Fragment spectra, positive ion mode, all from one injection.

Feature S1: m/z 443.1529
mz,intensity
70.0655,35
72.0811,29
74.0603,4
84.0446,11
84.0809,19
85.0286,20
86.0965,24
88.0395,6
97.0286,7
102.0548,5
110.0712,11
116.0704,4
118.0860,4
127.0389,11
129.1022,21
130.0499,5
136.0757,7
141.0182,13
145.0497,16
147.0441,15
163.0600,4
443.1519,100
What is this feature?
Small ions: 86.0965 C5H12N+, 85.0286 C4H5O2+, 84.0809 C5H10N+, 72.0811 C4H10N+, 70.0655 C4H8N+. Eluted at 96 s.

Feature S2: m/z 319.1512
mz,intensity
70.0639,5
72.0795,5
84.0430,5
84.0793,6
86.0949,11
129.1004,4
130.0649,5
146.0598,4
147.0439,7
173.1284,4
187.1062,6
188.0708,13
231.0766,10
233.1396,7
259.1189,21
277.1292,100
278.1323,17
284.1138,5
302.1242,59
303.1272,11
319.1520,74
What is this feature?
Losses from the precursor: NH3 to 302.1242. Main product ions: 302.1242 C14H16N5O3+, 277.1292 C13H17N4O3+, 259.1189 C13H15N4O2+. Ion formula probably C14H19N6O3+. Eluted at 97 s.

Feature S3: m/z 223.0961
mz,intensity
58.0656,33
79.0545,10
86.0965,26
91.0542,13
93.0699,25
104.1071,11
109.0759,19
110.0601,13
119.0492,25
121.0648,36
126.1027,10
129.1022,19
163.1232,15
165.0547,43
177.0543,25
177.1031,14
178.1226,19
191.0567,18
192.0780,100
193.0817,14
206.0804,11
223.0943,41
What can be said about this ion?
Losses from the precursor: C2H6O to 177.0543, C5H8O4 to 91.0542. Small ions: 104.1071 C5H14NO+, 93.0699 C7H9+, 91.0542 C7H7+, 86.0965 C5H12N+, 58.0656 C3H8N+. Eluted at 97 s.

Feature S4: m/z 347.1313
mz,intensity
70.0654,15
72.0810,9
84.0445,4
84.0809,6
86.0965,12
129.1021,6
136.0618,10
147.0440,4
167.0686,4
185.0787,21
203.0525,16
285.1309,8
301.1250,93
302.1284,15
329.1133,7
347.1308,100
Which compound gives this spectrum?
Losses from the precursor: CH2O2 to 301.1250, C6H10O5 to 185.0787. Small ions: 86.0965 C5H12N+, 84.0809 C5H10N+, 72.0810 C4H10N+, 70.0654 C4H8N+. Eluted at 97 s.

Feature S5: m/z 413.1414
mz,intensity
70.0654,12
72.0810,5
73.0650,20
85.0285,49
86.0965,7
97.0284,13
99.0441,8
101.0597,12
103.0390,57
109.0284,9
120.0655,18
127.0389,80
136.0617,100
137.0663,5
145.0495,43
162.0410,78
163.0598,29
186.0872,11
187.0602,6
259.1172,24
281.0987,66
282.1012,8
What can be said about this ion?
Losses from the precursor: C5H8O4 to 281.0987. Main product ions: 162.0410 C6H4N5O+, 145.0495 C6H9O4+, 136.0617 C5H6N5+, 127.0389 C6H7O3+, 103.0390 C4H7O3+, 85.0285 C4H5O2+. [M+H]+ of C15H20N6O8; best candidate, uncertain: N6-Threonylcarbamoyladenosine, CC(O)C(NC(=O)Nc1ncnc2c1ncn2C1OC(CO)C(O)C1O)C(=O)O. Likely class: Purine nucleosides. Eluted at 98 s.
Candidates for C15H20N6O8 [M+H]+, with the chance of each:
- N6-Threonylcarbamoyladenosine, CC(O)C(NC(=O)Nc1ncnc2c1ncn2C1OC(CO)C(O)C1O)C(=O)O 65%
- CC(O)C(NC(=O)Nc1ncnc2nc[nH]c12)C(=O)OC1OC(CO)C(O)C1O 4%
- other 31%

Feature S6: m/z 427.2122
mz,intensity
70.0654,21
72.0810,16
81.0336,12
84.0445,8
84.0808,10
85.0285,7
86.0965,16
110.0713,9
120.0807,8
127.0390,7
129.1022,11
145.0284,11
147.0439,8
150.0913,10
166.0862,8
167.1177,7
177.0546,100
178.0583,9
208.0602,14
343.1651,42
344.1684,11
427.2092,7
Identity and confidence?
Small ions: 86.0965 C5H12N+, 84.0808 C5H10N+, 84.0445 C4H6NO+, 72.0810 C4H10N+, 70.0654 C4H8N+. Eluted at 98 s.

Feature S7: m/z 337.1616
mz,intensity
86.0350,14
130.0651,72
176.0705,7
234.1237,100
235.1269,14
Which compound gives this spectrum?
Ion formula probably C14H21N6O4+. This ion alone may not settle the call. Eluted at 98 s.

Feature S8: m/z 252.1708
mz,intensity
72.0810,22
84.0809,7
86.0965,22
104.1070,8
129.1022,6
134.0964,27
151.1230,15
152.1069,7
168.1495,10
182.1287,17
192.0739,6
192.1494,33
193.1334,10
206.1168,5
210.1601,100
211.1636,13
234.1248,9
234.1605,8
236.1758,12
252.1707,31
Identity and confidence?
Losses from the precursor: C2H2O to 210.1601, C2H4O2 to 192.1494. Ion C13H22N3O2+, likely [M+H]+ of C13H21N3O2; structure open. A better scan would help confirm this. Eluted at 98 s.

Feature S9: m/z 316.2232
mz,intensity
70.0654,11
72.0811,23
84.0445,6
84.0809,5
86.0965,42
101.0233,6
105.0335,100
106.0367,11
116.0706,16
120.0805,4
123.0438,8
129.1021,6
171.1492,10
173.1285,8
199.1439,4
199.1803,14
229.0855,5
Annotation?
Ion C15H30N3O4+, likely [M+H]+ of C15H29N3O4; structure open. A better scan would help confirm this. Eluted at 99 s.

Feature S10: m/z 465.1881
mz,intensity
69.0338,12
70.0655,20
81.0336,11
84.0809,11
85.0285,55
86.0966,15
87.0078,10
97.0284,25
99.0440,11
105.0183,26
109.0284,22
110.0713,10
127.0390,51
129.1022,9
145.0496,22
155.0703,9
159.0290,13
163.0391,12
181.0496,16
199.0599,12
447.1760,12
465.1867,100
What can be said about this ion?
Losses from the precursor: H2O to 447.1760. Small ions: 105.0183 C3H5O4+, 86.0966 C5H12N+, 85.0285 C4H5O2+, 70.0655 C4H8N+, 69.0338 C4H5O+. Formula candidates: C22H29N2O9+ 0.09. Eluted at 99 s.

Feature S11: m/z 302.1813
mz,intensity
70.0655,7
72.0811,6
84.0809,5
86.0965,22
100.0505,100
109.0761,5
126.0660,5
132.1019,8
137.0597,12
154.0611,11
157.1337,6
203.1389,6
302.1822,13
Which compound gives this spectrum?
Small ions: 86.0965 C5H12N+, 72.0811 C4H10N+, 70.0655 C4H8N+. Eluted at 99 s.

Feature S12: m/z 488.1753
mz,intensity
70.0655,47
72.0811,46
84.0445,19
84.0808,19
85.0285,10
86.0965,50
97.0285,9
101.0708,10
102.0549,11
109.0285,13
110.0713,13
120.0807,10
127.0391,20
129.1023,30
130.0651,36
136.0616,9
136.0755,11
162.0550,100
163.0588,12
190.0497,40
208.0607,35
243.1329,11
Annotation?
Ion formula probably C21H30NO12+. This ion alone may not settle the call. Eluted at 100 s.

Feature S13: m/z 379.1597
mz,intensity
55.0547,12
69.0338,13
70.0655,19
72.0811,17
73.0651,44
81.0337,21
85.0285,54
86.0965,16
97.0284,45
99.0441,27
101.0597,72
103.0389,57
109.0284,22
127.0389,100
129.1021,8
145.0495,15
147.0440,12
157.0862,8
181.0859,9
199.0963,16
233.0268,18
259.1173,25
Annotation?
Losses from the precursor: C6H12O6 to 199.0963, C12H20O10 to 55.0547. Small ions: 103.0389 C4H7O3+, 85.0285 C4H5O2+, 73.0651 C4H9O+, 72.0811 C4H10N+, 70.0655 C4H8N+. Eluted at 100 s.

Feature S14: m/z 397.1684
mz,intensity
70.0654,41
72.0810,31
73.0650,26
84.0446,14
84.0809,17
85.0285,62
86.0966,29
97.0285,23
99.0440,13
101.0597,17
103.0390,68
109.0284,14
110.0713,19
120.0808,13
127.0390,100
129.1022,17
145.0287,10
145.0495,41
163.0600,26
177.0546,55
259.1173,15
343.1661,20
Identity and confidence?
Small ions: 103.0390 C4H7O3+, 86.0966 C5H12N+, 85.0285 C4H5O2+, 72.0810 C4H10N+, 70.0654 C4H8N+. Eluted at 100 s.

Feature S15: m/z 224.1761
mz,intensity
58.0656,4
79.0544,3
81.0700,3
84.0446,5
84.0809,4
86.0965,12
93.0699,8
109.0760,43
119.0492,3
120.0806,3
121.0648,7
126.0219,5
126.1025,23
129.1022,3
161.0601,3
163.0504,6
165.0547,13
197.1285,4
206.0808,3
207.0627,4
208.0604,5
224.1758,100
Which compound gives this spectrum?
Ion formula probably C12H22N3O+. This spectrum alone may not be enough to confirm it. Eluted at 101 s.

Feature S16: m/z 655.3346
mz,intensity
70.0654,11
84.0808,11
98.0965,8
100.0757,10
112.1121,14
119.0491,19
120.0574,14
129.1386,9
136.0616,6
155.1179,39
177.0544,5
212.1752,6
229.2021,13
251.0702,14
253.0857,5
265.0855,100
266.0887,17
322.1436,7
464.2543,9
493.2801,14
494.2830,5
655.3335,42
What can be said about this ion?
Losses from the precursor: C6H10O5 to 493.2801. Fragments: 265.0855 C17H13O3+, 155.1179 C8H15N2O+, 119.0491 C8H7O+. Ion C34H47N4O9+, likely [M+H]+ of C34H46N4O9; structure open. Eluted at 101 s.

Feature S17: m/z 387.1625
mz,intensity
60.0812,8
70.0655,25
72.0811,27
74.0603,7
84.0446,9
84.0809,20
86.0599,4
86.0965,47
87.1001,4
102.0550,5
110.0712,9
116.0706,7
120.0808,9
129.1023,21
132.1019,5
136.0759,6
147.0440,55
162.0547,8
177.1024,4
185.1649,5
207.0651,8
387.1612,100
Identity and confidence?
Small ions: 86.0965 C5H12N+, 84.0809 C5H10N+, 84.0446 C4H6NO+, 72.0811 C4H10N+, 70.0655 C4H8N+. Eluted at 101 s.

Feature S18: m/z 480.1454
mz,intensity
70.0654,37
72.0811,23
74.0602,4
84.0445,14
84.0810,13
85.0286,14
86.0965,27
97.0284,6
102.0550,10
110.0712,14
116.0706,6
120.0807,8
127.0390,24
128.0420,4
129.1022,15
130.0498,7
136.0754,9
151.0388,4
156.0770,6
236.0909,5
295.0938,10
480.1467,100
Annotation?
Small ions: 86.0965 C5H12N+, 85.0286 C4H5O2+, 84.0445 C4H6NO+, 72.0811 C4H10N+, 70.0654 C4H8N+. Formula candidates: C17H26N3O13+ 0.15. Eluted at 102 s.

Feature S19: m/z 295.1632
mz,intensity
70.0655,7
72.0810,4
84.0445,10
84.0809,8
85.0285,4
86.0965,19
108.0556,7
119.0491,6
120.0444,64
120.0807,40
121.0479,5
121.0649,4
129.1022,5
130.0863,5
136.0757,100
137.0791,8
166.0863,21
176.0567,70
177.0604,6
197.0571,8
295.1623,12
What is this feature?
Main product ions: 166.0863 C9H12NO2+, 136.0757 C8H10NO+, 120.0807 C8H10N+, 120.0444 C7H6NO+, 86.0965 C5H12N+, 84.0445 C4H6NO+. [M+H]+ of C15H22N2O4; a weak lead is H-Tyr-Leu-OH, CC(C)CC(NC(=O)C(N)Cc1ccc(O)cc1)C(=O)O or something close to it. Likely class: Carboxylic acids and derivatives. Eluted at 102 s.

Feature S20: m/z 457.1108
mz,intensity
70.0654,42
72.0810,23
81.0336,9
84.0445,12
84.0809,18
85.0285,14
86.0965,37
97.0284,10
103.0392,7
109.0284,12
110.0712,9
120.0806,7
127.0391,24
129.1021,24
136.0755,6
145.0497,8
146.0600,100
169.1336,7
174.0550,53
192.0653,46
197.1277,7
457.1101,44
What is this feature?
[M+H]+ of C17H21N4O9P; a weak lead is flavin mononucleotide, Cc1cc2nc3c(O)nc(=O)nc-3n(CC(O)C(O)C(O)COP(=O)(O)O)c2cc1C or something close to it. A better scan would help confirm this. Eluted at 102 s.
Candidates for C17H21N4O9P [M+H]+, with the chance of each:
- flavin mononucleotide, Cc1cc2nc3c(O)nc(=O)nc-3n(CC(O)C(O)C(O)COP(=O)(O)O)c2cc1C 30%
- Cc1cc2nc3c(=O)[nH]c(=O)nc-3n(CC(O)C(OP(=O)(O)O)C(O)CO)c2cc1C 6%
- Cc1ccc2c(nc3c(=O)[nH]c(=O)nc-3n2CC(O)C(O)C(O)COP(=O)(O)O)c1C 3%
- Cc1cc2nc3c(=O)[nH]c(=O)nc-3n(CC(O)C(O)C(CO)OP(=O)(O)O)c2cc1C 3%
- other 58%

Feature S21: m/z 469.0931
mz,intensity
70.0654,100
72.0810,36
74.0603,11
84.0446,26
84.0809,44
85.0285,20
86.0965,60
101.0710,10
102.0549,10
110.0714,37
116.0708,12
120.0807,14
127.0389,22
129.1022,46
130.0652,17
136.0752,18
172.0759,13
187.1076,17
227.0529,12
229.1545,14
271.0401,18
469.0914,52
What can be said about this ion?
Small ions: 86.0965 C5H12N+, 84.0809 C5H10N+, 84.0446 C4H6NO+, 72.0810 C4H10N+, 70.0654 C4H8N+. Eluted at 102 s.

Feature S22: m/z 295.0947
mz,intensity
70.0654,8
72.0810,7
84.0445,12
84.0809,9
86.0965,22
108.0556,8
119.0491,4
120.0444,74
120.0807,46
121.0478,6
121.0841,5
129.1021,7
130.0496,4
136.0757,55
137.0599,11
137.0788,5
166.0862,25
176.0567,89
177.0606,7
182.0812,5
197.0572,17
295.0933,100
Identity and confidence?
Fragment formulas: 197.0572 C9H5N6+, 176.0567 C7H6N5O+, 120.0444 C7H6NO+, 84.0445 C4H6NO+. [M+H-H2O]+ of C14H12N6O3; best candidate, uncertain: Pteroic acid, Nc1nc(O)c2nc(CNc3ccc(C(=O)O)cc3)cnc2n1. Eluted at 103 s.
Candidates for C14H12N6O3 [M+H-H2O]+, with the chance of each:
- Pteroic acid, Nc1nc(O)c2nc(CNc3ccc(C(=O)O)cc3)cnc2n1 58%
- other 42%

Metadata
Source: Mus musculus
Acquired on: Q Exactive
Preparation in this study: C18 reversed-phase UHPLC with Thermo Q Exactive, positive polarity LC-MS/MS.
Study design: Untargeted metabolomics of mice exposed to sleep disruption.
Treatment: sleep disruption (group not specified)
Strain: C57BL/6N
Method: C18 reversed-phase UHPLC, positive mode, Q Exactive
Title: ONR MouseStudy
MassIVE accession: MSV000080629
